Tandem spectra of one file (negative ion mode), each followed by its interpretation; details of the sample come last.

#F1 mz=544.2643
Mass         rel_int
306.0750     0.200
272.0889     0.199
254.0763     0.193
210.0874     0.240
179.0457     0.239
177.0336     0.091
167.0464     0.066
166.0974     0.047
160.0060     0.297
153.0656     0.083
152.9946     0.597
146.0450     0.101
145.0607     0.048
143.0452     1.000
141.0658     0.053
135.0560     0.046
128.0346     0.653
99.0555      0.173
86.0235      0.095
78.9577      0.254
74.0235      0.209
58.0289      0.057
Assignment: The ion is C24H44NNaO9P-. Class: Glycerophospholipids. This ion alone may not settle the call. Confidence 0.93.
Peak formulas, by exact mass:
- 58.0289: C2H4NO-
- 74.0235: C2H4NO2-
- 78.9577: O3P-
- 86.0235: C3H4NO2-
- 128.0346: C5H6NO3-
- 146.0450: C5H8NO4-
- 210.0874: C11H14O4-•
- 254.0763: C6H18NNaO6P-

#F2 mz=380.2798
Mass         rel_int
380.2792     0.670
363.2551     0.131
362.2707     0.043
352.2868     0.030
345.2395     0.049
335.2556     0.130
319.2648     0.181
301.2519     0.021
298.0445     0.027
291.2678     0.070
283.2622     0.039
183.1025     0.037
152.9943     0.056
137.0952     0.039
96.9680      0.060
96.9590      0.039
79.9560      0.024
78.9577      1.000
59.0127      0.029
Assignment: Ion formula probably C22H38NO4-.

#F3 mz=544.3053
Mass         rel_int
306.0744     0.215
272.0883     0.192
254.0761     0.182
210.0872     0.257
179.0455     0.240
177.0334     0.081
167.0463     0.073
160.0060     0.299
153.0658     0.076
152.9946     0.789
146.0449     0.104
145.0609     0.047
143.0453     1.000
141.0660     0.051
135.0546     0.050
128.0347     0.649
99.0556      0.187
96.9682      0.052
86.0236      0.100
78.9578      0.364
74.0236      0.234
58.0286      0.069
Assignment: By mass alone: 153.0658 C7H9N2O2-, 146.0449 C5H8NO4-, 143.0453 C5H7N2O3-, 141.0660 C6H9N2O2-, 128.0347 C5H6NO3-, 99.0556 C4H7N2O-, 86.0236 C3H4NO2-, 74.0236 C2H4NO2-. Commonly read as 74.0236 (glycinate), though other structures fit. No confident formula. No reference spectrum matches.

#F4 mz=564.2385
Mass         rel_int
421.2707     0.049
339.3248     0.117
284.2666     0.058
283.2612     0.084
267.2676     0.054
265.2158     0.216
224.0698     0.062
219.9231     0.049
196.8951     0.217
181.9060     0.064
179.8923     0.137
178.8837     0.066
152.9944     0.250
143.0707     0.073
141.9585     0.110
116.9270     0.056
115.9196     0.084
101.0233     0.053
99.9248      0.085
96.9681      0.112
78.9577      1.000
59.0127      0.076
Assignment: By mass alone: 143.0707 C7H11O3-, 101.0233 C4H5O3-, 59.0127 C2H3O2-. No confident formula. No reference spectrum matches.

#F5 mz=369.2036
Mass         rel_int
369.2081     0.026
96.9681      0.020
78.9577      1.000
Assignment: C16H34O7P-; most likely C16H35O7P as [M-H]-. No structure assigned. Class: Organic phosphoric acids and derivatives. Confidence 0.85.
Peak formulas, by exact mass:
- 78.9577: O3P-

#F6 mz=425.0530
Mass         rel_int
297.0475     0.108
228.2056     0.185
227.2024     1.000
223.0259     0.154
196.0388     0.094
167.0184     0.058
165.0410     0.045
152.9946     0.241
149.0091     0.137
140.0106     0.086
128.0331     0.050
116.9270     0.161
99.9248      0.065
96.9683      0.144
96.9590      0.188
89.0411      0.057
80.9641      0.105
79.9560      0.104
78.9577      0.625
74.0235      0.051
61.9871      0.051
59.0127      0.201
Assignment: By mass alone: 74.0235 C2H4NO2-, 59.0127 C2H3O2-. No confident formula. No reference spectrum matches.

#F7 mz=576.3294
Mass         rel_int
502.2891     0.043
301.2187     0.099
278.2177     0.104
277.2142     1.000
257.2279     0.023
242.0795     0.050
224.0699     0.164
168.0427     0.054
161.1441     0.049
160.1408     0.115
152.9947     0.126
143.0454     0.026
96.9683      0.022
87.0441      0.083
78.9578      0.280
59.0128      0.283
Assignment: C28H51NO9P-; most likely C26H48NO7P as [M+CH3COO]-. No structure assigned. Class: Glycerophospholipids. Confidence 0.81.
Peak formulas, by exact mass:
- 59.0128: C2H3O2-
- 78.9578: O3P-
- 87.0441: C4H7O2-
- 152.9947: C3H6O5P-
- 168.0427: C4H11NO4P-
- 224.0699: C14H10NO2-
- 242.0795: C14H12NO3-
- 277.2142: C18H29O2-
- 502.2891: C25H45NO7P- loss of C3H6O2

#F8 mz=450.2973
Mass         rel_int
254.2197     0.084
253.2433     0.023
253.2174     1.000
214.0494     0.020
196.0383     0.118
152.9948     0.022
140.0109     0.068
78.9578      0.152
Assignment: The ion is C22H45NO6P-. A better scan would help confirm this.

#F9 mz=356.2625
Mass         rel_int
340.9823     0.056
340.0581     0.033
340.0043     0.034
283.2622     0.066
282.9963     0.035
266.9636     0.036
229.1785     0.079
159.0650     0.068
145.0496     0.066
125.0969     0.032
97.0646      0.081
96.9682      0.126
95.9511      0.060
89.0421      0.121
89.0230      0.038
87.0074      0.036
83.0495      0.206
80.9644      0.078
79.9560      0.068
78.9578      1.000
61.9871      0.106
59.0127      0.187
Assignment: Ion formula probably C20H38NO2S-. The call may need more than this one scan. Much of the strong signal is not assigned to this ion.

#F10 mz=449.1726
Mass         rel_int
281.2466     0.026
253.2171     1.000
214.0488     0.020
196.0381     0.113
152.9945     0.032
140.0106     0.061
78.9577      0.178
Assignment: Ion formula probably C24H30ClO6-. This ion alone may not settle the call.

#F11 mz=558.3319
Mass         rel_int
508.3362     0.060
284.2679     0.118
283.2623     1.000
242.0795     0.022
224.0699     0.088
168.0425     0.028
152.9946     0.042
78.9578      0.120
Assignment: Probably LPC 18:0, C26H54NO7P, as [M+Cl]-. Confidence 0.83.
Peak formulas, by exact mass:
- 283.2623: C18H35O2-

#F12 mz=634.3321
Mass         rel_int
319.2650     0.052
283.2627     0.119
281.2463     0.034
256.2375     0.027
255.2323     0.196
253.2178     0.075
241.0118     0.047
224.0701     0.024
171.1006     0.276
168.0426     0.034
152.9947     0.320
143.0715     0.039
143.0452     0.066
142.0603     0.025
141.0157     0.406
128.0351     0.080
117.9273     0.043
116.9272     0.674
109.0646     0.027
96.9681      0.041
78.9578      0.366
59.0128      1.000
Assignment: By mass alone: 143.0452 C5H7N2O3-, 128.0351 C5H6NO3-, 59.0128 C2H3O2-. No confident formula. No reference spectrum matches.

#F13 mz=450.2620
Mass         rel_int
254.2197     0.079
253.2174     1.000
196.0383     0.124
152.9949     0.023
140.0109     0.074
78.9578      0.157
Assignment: The ion is C21H41NO7P-.

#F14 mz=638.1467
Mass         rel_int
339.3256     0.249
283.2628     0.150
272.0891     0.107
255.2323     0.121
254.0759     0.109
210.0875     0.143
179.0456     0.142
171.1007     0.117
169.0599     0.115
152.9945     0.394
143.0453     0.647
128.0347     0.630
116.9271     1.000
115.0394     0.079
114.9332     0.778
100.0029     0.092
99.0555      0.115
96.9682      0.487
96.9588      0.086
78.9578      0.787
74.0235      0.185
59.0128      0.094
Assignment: By mass alone: 169.0599 C7H9N2O3-, 143.0453 C5H7N2O3-, 128.0347 C5H6NO3-, 115.0394 C5H7O3-, 100.0029 C3H2NO3-, 99.0555 C4H7N2O-, 74.0235 C2H4NO2-, 59.0128 C2H3O2-. Commonly read as 74.0235 (glycinate), though other structures fit. No confident formula. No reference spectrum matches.

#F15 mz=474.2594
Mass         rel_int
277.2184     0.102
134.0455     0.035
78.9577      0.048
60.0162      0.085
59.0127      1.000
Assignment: Probably LPE 16:0, C21H44NO7P, as [M+Na-2H]-. This ion alone may not settle the call. Confidence 0.75.
Peak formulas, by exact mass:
- 59.0127: C2H3O2-
- 78.9577: O3P-

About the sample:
Species named by the depositors: Rattus norvegicus
Mass spectrometer: Thermo Q Exactive HF-X Orbitrap
Method: negative ion mode, reversed phase HSS T3
Sample metadata: chromatography: Reversed phase; ACQUITY UPLC HSS T3 (100 x 2.1mm,1.8um); material: Rat H9C2 cell line
Dataset: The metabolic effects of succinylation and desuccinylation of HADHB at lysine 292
